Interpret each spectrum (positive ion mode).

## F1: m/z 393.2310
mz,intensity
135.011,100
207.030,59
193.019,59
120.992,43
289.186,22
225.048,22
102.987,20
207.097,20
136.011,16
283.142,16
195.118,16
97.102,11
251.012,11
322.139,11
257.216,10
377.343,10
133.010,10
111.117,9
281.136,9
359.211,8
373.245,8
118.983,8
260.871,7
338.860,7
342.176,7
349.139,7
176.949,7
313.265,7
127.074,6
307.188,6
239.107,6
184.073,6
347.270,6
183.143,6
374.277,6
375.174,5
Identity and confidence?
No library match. Formula: undetermined. Low-mass fragments fit 111.117 C8H15+, 97.102 C7H13+. RT = 418 s

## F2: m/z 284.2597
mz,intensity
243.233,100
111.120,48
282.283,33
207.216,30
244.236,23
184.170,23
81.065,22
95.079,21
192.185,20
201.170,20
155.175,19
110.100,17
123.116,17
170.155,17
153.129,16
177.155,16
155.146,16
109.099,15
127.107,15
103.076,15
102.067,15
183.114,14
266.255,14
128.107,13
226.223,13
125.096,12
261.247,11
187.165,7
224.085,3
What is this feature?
Best ion formula, uncertain: C17H34NO2+. Some main peaks are unassigned, so the spectrum may be mixed. RT = 429 s

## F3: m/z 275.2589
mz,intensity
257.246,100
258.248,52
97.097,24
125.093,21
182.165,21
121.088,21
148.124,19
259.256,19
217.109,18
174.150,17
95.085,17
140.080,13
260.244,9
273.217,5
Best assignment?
Composition C16H35O3+; not identified further. Possibly formed in the source. Some main peaks are unassigned, so the spectrum may be mixed. RT = 452 s

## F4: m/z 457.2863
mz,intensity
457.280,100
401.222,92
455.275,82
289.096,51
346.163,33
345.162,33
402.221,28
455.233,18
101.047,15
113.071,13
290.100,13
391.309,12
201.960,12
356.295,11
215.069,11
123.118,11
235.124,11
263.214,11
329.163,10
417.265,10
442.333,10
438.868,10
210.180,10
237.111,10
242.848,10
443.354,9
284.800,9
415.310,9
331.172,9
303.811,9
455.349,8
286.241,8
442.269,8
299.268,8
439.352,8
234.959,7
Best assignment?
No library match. Formula: undetermined. Mass differences fit C4H8 to 401.222. Low-mass fragments fit 123.118 C9H15+, 113.071 C5H9N2O+. RT = 470 s

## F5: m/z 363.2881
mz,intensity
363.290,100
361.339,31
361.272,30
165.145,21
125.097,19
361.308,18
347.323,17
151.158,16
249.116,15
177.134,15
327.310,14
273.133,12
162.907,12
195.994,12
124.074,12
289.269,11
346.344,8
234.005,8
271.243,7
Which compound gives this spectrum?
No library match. Formula: undetermined. Mass differences fit HCl to 327.310. Low-mass fragments fit 125.097 C8H13O+. RT = 479 s

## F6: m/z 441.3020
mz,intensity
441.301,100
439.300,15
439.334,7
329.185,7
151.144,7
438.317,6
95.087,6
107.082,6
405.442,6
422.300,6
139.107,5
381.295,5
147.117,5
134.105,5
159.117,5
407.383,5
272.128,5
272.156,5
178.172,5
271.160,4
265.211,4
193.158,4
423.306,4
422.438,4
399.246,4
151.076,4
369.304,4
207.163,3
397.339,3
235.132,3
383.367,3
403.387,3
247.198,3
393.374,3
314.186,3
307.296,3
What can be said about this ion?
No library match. Formula: undetermined. Low-mass fragments fit 159.117 C12H15+, 151.076 C9H11O2+, 147.117 C11H15+. RT = 486 s

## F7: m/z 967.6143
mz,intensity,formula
495.298,100,
496.294,19,
496.336,14,
967.603,10,C58H90NaO6P2+ precursor
965.689,8,
603.482,8,
485.407,7,C27H59NaO3P+
620.380,7,
580.313,7,
557.385,7,
487.351,7,
531.353,7,
515.330,7,
285.108,7,
467.285,7,
491.346,7,
254.972,6,
146.980,6,
865.551,6,
239.003,6,
446.361,6,
601.483,6,
359.018,6,
238.960,6,
497.396,6,
747.383,5,
533.349,5,
117.091,5,C6H13O2+
473.324,5,
497.316,5,
596.240,5,
519.348,5,
433.283,5,
482.334,5,
506.180,5,
553.646,5,
What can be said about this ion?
Ion C58H90NaO6P2+, likely [2M+Na]+ of C29H45O3P; structure open. Another ion of the same compound would help confirm this. Confidence 0.87. RT = 495 s

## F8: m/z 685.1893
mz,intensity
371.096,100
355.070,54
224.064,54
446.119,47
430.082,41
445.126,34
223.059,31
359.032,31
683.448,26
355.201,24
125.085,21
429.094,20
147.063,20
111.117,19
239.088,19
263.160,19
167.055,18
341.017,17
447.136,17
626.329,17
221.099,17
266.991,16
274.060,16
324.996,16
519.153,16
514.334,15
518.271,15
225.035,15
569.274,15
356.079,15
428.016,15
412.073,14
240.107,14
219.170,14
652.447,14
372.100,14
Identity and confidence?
Likely siloxane background ion. A better scan would help confirm this. Confidence 0.93. RT = 508 s

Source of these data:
Organism or sample type: Homo sapiens
Instrument: maXis
Method: C18 reverse phase, ESI positive, maXis
Extract: methanol-water (4:1)
Dentition stage: Mixed
Clinical group: healthy, caries free
Material: saliva
Title: Children Saliva
Keywords: Saliva Childhood Caries Health
Accession: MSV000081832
